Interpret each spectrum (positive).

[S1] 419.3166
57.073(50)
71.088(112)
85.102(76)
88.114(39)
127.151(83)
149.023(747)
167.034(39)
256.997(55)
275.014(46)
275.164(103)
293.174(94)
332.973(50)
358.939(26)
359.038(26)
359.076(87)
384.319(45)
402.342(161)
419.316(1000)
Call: Tentative composition C26H43O4+. This spectrum alone may not be enough to confirm it. tR 14.1 min.
Peak assignments: 85.102: C6H13+ | 149.023: C8H5O3+ | 167.034: C8H7O4+ | 275.164: C17H23O3+ | 293.174: C17H25O4+ | 419.316: precursor
Candidates for C26H42O4 [M+H]+, with the chance of each: Diisononyl phthalate, CC(C)CCCCCCOC(=O)c1ccccc1C(=O)OCCCCCCC(C)C, p=21% | Bis(3,5,5-trimethylhexyl) phthalate, CC(CCOC(=O)c1ccccc1C(=O)OCCC(C)CC(C)(C)C)CC(C)(C)C, p=5% | something else, p=74%

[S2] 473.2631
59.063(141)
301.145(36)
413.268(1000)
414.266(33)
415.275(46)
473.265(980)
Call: Candidate ion formulas, none certain: C26H37N2O6+, score 0.13. tR 13.7 min.

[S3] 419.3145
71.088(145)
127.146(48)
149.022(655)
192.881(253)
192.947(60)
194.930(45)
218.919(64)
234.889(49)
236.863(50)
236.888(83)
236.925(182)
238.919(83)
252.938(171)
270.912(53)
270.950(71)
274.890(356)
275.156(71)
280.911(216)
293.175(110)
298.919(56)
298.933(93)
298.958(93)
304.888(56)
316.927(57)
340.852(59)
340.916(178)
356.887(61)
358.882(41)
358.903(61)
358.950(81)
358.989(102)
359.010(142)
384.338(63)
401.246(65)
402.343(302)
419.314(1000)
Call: Tentative composition C26H43O4+. tR 17.9 min.

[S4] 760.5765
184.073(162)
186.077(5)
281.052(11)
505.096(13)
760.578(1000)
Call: Probably PC 34:2, C42H80NO8P, as [M+H]+. What was isolated is the M+2 isotope of that ion. tR 15.0 min.

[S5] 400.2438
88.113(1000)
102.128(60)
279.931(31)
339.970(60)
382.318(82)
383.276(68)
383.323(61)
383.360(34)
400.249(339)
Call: By mass alone: 102.128 C6H16N+, 88.113 C5H14N+. tR 16.5 min.

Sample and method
Species: Rattus norvegicus
Sample: treatment: ad libitum feeding; material: plasma; genotype: high capacity runner; method: reversed phase LC-QTOF; time: 52 weeks of diet; feeding state: Fed
Dataset: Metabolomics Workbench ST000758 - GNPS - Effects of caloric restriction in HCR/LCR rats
